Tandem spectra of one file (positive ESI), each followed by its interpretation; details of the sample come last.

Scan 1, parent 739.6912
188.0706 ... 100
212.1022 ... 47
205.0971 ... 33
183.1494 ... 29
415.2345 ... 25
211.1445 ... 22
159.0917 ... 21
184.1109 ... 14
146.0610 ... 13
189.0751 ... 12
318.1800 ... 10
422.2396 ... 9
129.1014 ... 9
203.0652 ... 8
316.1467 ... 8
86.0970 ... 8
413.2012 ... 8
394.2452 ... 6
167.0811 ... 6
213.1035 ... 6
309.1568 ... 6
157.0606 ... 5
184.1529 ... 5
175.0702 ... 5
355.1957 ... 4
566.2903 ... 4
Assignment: Low-mass fragments fit 159.0917 C10H11N2+, 86.0970 C5H12N+. Commonly read as 159.0917 (tryptophan immonium), though other structures fit. Retention time: 264 s.

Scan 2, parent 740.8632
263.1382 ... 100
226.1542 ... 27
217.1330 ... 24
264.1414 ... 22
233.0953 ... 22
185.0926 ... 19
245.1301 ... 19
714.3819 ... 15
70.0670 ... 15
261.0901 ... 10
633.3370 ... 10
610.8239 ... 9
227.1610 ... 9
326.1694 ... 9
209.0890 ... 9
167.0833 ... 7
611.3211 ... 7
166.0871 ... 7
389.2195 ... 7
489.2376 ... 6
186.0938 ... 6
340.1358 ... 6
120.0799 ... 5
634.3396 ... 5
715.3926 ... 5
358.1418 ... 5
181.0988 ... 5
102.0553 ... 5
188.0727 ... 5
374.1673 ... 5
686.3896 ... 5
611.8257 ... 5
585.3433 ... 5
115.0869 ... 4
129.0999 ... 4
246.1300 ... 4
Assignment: Low-mass fragments fit 166.0871 C9H12NO2+, 102.0553 C4H8NO2+. Retention time: 267 s.

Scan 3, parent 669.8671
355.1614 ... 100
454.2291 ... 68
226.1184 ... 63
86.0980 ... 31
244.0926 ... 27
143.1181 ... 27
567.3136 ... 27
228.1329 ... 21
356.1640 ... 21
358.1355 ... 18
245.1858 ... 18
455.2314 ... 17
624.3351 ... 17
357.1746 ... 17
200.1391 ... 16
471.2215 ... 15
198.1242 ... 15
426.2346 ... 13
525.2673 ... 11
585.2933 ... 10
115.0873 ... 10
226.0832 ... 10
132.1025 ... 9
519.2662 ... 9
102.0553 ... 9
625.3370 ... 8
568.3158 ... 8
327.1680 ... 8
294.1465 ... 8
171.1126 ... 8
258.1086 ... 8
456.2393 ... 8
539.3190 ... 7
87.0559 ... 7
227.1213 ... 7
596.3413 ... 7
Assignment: Low-mass fragments fit 143.1181 C7H15N2O+, 132.1025 C6H14NO2+, 115.0873 C5H11N2O+, 102.0553 C4H8NO2+, 87.0559 C3H7N2O+. Retention time: 269 s.

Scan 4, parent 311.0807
156.0769 ... 100 [C6H10N3O2+ from *Nc1cc(OC)nc(OC)n1]
156.0114 ... 37 [C6H6NO2S+ from *S(=O)(=O)c1ccc(N)cc1]
108.0451 ... 36 [C6H6NO+]
311.0808 ... 19 [C12H15N4O4S+ (precursor)]
245.1031 ... 11 [C12H13N4O2+ loss of H2O2S]
154.0609 ... 11 [C6H8N3O2+ from *Nc1cc(OC)nc(OC)n1]
92.0506 ... 8 [C6H6N+ from *c1ccc(N)cc1]
218.0227 ... 8 [C6H8N3O4S+ from *S(=O)(=O)Nc1cc(OC)nc(OC)n1]
173.0583 ... 8
155.0686 ... 7
157.0797 ... 6
230.0797 ... 5
141.0540 ... 4
Assignment: [M+H]+ of C12H14N4O4S, probably Sulfadimethoxine, COc1cc(NS(=O)(=O)c2ccc(N)cc2)nc(OC)n1. Estimated probability 0.79. Retention time: 259 s.
Structure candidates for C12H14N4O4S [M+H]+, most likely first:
79% Sulfadimethoxine, COc1cc(NS(=O)(=O)c2ccc(N)cc2)nc(OC)n1
9% sulphamoprine, COc1cc(OC)nc(NS(=O)(=O)c2ccc(N)cc2)n1
5% Sulfadoxine, COc1ncnc(NS(=O)(=O)c2ccc(N)cc2)c1OC
7% not listed

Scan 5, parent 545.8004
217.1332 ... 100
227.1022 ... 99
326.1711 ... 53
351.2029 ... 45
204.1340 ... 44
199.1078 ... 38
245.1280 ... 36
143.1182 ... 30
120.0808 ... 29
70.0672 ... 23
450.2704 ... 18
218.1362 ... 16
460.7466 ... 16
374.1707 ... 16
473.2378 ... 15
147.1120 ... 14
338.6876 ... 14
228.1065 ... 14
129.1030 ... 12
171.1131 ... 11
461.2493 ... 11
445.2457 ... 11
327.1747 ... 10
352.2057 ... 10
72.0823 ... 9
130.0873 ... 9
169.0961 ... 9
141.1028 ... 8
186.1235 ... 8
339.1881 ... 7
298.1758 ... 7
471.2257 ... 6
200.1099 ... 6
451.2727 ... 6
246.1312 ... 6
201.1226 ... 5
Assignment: Low-mass fragments fit 171.1131 C8H15N2O2+, 143.1182 C7H15N2O+, 141.1028 C7H13N2O+, 129.1030 C6H13N2O+, 120.0808 C8H10N+. Commonly read as 120.0808 (phenylalanine immonium), though other structures fit. Retention time: 251 s.

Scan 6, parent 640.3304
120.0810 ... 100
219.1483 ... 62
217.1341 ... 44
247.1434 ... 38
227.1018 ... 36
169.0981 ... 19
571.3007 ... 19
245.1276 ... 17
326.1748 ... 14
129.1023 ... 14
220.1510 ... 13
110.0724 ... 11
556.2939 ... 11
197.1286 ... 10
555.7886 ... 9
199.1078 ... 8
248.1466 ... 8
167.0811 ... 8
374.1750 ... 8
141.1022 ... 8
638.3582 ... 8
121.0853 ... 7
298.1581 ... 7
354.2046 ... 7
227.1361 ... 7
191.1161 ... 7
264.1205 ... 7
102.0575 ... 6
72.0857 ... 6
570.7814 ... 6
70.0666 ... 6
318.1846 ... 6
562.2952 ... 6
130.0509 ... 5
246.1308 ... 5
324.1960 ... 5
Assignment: Low-mass fragments fit 141.1022 C7H13N2O+, 129.1023 C6H13N2O+, 120.0810 C8H10N+. Commonly read as 120.0810 (phenylalanine immonium), though other structures fit. Retention time: 257 s.

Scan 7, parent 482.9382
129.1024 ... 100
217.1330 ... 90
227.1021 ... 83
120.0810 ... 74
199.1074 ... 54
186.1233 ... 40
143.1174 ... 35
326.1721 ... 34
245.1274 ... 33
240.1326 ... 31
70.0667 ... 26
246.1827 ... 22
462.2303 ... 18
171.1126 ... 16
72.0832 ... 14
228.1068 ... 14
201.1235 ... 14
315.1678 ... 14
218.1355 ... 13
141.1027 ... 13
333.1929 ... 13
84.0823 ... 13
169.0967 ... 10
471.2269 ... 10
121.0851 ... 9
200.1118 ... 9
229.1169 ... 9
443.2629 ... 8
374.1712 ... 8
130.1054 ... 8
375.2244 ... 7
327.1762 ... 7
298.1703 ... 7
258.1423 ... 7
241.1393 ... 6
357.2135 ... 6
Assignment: Low-mass fragments fit 141.1027 C7H13N2O+, 129.1024 C6H13N2O+, 120.0810 C8H10N+. Commonly read as 120.0810 (phenylalanine immonium), though other structures fit. Retention time: 242 s.

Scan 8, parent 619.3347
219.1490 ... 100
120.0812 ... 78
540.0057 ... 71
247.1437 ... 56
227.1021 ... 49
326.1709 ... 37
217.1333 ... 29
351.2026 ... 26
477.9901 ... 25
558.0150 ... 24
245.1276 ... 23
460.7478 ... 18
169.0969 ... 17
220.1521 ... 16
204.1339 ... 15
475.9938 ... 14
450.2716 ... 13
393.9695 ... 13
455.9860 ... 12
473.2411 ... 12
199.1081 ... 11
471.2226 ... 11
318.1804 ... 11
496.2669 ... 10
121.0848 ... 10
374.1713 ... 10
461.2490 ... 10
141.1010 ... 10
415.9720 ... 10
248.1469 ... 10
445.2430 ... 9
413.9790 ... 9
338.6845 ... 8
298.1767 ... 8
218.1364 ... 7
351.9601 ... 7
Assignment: Low-mass fragments fit 120.0812 C8H10N+. Commonly read as 120.0812 (phenylalanine immonium), though other structures fit. Retention time: 269 s.

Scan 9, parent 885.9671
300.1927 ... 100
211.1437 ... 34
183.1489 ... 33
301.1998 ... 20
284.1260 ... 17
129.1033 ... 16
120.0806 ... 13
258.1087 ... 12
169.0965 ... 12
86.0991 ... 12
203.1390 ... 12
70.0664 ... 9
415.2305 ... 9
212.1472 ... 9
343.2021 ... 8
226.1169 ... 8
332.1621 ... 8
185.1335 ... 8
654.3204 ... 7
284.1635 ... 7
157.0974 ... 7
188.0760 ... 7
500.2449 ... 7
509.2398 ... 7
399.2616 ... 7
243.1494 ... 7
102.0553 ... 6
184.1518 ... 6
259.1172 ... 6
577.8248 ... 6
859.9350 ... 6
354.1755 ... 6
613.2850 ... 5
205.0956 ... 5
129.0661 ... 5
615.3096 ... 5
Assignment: Low-mass fragments fit 157.0974 C7H13N2O2+, 129.0661 C5H9N2O2+, 102.0553 C4H8NO2+. Retention time: 268 s.

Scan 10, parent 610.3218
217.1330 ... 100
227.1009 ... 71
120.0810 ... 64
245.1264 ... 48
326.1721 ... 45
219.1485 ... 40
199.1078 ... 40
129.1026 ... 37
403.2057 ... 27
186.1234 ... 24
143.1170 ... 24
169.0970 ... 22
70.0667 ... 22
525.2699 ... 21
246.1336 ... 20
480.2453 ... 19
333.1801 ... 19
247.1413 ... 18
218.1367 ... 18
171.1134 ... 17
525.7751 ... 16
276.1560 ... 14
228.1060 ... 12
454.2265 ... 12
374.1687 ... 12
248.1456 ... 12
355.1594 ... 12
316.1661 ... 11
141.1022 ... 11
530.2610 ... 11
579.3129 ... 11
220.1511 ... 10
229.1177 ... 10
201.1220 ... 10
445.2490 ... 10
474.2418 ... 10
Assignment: Low-mass fragments fit 171.1134 C8H15N2O2+, 141.1022 C7H13N2O+, 129.1026 C6H13N2O+, 120.0810 C8H10N+. Commonly read as 120.0810 (phenylalanine immonium), though other structures fit. Retention time: 251 s.

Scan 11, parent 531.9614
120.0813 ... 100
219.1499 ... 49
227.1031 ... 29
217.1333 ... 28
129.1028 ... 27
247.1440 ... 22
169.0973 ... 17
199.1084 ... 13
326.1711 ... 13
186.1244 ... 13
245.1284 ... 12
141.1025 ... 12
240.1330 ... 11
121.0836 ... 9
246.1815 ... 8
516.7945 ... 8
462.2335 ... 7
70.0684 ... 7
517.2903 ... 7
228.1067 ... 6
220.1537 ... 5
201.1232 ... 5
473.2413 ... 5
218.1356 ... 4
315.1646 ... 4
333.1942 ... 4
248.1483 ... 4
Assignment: Low-mass fragments fit 169.0973 C8H13N2O2+, 141.1025 C7H13N2O+, 129.1028 C6H13N2O+, 120.0813 C8H10N+. Commonly read as 120.0813 (phenylalanine immonium), though other structures fit. Retention time: 261 s.

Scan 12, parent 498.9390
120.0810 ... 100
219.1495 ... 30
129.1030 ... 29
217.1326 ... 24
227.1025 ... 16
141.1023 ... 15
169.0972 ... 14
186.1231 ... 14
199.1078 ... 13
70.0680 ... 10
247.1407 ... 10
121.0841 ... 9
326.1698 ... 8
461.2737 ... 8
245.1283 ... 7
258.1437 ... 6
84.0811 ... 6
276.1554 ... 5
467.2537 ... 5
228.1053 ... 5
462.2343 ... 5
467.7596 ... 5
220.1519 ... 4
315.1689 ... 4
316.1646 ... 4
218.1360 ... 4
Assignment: Low-mass fragments fit 169.0972 C8H13N2O2+, 141.1023 C7H13N2O+, 129.1030 C6H13N2O+, 120.0810 C8H10N+, 84.0811 C5H10N+. Commonly read as 120.0810 (phenylalanine immonium), though other structures fit. Retention time: 256 s.

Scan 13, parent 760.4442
244.1288 ... 100 [C8H16N6O3+•]
185.1648 ... 24 [C10H21N2O+]
147.0761 ... 22 [C5H11N2O3+]
213.1594 ... 19 [C11H21N2O2+]
226.1188 ... 15 [C10H16N3O3+]
524.3185 ... 14 [C23H46N3O10+]
354.2135 ... 13
245.1334 ... 13
300.1922 ... 12 [C14H26N3O4+]
504.2469 ... 10
514.2825 ... 9
425.2499 ... 8 [C18H37N2O9+]
86.0975 ... 7 [C5H12N+]
282.1804 ... 7
129.1023 ... 7 [C6H13N2O+]
201.1219 ... 6
227.1034 ... 6 [C10H15N2O4+]
216.1336 ... 6
525.3203 ... 6
233.1268 ... 5
197.1287 ... 5 [C10H17N2O2+]
514.7839 ... 5
720.4394 ... 5 [C33H62N5O12+ loss of CN2]
70.0668 ... 4
169.1323 ... 4
621.3740 ... 4
Assignment: Best ion formula, uncertain: C34H62N7O12+. This ion alone may not settle the call. Estimated probability 0.63. Retention time: 241 s.

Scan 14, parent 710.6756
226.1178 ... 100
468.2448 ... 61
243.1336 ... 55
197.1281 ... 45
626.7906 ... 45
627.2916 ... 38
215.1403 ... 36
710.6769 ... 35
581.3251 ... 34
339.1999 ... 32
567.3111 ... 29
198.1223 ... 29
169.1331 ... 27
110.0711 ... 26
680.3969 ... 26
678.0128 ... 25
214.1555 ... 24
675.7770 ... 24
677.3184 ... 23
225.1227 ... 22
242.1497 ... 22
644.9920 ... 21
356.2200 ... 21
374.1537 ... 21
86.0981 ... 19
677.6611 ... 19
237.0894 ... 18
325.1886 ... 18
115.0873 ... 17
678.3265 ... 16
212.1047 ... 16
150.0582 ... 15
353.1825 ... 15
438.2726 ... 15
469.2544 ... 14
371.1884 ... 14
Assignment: Low-mass fragments fit 115.0873 C5H11N2O+, 110.0711 C5H8N3+. Commonly read as 110.0711 (histidine immonium), though other structures fit. Retention time: 249 s.

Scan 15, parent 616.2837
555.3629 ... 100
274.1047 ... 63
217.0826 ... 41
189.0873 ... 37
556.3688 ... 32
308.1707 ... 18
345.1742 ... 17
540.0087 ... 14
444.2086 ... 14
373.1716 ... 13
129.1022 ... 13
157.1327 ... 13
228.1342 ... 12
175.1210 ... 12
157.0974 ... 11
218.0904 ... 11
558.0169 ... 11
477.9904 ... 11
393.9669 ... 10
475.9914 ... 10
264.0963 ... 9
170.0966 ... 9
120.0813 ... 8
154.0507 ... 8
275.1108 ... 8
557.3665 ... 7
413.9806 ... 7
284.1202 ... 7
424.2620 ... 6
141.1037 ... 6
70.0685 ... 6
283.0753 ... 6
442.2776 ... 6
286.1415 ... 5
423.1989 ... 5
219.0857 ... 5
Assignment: Low-mass fragments fit 170.0966 C12H12N+, 157.0974 C7H13N2O2+, 154.0507 C7H8NO3+, 129.1022 C6H13N2O+, 120.0813 C8H10N+. Retention time: 245 s.

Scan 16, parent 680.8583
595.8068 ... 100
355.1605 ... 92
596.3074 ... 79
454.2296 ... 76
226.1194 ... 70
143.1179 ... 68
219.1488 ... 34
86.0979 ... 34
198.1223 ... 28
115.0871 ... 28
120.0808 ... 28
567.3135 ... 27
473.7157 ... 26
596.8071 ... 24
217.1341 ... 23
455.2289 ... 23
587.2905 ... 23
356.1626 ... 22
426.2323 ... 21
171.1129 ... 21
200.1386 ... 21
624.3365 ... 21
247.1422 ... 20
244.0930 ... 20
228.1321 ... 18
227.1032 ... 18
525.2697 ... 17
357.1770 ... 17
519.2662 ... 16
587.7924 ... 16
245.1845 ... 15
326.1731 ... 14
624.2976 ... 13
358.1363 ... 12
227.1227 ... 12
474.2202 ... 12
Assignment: Low-mass fragments fit 171.1129 C8H15N2O2+, 143.1179 C7H15N2O+, 120.0808 C8H10N+, 115.0871 C5H11N2O+. Commonly read as 120.0808 (phenylalanine immonium), though other structures fit. Retention time: 269 s.

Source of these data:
Source given for the study: food metagenome
MS platform: maXis
Study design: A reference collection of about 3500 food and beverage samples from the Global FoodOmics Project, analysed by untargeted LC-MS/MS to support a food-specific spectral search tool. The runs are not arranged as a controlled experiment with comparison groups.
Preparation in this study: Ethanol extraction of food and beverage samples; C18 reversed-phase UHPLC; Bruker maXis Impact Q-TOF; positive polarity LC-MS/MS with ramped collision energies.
Extract: ethanol
Material: food and beverage
Method: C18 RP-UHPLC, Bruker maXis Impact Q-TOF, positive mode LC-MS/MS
Data set: Global Foodomics dataset 3500
MassIVE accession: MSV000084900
